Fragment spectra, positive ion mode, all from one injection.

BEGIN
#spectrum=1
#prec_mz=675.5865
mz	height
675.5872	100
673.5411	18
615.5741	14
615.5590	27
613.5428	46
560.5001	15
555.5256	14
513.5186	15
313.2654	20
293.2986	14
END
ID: Best ion formula, uncertain: C43H79O5+. A better scan would help confirm this. Much of the strong signal is not assigned to this ion. Observed at 11.1 min.

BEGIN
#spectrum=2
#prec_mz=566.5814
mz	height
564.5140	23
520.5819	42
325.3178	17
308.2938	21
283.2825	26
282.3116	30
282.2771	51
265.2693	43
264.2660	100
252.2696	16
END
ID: Best ion formula, uncertain: C37H76NO2+. A better scan would help confirm this. Observed at 12.3 min.

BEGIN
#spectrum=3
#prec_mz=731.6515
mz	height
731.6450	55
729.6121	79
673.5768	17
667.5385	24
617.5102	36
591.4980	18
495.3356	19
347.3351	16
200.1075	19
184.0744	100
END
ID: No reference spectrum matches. Formula: undetermined. Observed at 12.9 min.

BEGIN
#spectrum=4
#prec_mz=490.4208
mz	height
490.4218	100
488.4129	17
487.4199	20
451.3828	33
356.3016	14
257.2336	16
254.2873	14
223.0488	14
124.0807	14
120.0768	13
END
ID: Best ion formula, uncertain: C29H57NNaO3+. This ion alone may not settle the call. Observed at 10.1 min.

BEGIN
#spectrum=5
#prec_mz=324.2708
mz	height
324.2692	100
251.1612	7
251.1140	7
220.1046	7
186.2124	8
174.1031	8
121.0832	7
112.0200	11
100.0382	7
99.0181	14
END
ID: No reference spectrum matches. Formula: undetermined. Fragments with one fitting formula: 99.0181 C3H3N2O2+. Observed at 10.5 min.

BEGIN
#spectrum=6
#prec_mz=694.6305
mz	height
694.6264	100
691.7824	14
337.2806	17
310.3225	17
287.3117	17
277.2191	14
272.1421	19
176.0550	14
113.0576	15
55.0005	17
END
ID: Best ion formula, uncertain: C43H84NO5+. Observed at 12.1 min.

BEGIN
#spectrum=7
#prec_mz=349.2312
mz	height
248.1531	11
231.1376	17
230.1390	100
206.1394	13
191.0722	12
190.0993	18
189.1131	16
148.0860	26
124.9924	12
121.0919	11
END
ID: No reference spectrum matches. Ranked ion formulas (unconfirmed): C16H33N2O6+ (51% of fragment height). Observed at 13.1 min.

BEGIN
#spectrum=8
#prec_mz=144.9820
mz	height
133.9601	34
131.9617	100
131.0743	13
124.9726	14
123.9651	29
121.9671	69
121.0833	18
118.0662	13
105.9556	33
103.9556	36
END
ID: Reads as inorganic or metal-containing ion. Observed at 12.1 min.

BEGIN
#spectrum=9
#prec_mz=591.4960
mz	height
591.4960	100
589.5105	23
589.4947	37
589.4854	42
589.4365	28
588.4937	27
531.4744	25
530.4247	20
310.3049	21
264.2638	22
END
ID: Best ion formula, uncertain: C37H67O5+. Much of the strong signal is not assigned to this ion. Observed at 11.5 min.

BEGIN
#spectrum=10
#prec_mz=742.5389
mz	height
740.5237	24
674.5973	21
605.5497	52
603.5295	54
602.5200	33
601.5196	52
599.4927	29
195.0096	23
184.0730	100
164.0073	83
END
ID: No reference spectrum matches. Formula: undetermined. Precursor loses C2H8NO4P to 601.5196. Observed at 10.1 min.

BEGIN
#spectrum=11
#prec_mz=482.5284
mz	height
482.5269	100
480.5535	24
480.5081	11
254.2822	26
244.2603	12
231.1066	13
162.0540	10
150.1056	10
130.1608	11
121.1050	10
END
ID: Best ion formula, uncertain: C32H68NO+. A better scan would help confirm this. Observed at 11.6 min.

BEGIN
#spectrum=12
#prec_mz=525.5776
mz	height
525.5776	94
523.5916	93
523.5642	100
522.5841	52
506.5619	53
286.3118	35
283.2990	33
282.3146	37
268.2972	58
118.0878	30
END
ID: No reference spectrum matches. Formula: undetermined. Observed at 11.3 min.

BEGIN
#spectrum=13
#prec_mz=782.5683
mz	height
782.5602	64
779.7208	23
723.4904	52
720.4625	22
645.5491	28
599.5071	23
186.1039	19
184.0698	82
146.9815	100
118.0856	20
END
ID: Best ion formula, uncertain: C44H81NO8P+. A better scan would help confirm this. Observed at 12.2 min.

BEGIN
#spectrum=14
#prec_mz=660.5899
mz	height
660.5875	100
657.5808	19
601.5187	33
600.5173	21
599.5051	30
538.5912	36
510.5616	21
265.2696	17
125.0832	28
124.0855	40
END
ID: Best ion formula, uncertain: C40H79NNaO4+. This ion alone may not settle the call. Observed at 11.9 min.

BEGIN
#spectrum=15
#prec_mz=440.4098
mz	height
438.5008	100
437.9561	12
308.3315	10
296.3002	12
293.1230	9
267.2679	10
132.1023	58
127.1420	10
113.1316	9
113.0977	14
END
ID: Best ion formula, uncertain: C27H54NO3+. A better scan would help confirm this. Much of the strong signal is not assigned to this ion. Observed at 9.9 min.

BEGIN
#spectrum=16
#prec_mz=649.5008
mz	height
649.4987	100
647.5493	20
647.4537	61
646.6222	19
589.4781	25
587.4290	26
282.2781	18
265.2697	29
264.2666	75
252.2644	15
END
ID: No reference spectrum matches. Formula: undetermined. Precursor loses C2H4O2 to 589.4781. Observed at 10.0 min.

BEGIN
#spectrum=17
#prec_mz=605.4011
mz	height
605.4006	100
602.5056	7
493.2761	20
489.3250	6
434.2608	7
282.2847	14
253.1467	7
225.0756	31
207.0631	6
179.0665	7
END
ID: Best ion formula, uncertain: C33H58NaO8+. This ion alone may not settle the call. Observed at 9.6 min.

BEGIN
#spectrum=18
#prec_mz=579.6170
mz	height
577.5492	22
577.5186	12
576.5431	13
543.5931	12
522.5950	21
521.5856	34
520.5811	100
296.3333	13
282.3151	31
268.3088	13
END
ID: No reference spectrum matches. Formula: undetermined. Observed at 12.2 min.

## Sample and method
Organism or sample type: Homo sapiens
Acquired on: maXis
Sample: clinical group: cystic fibrosis; material: cystic fibrosis sputum; dose: pH 8; treatment: culture in medium at set pH
Project: WinCF pH Experiment Dec 2015
Tags: Cystic Fibrosis
Repository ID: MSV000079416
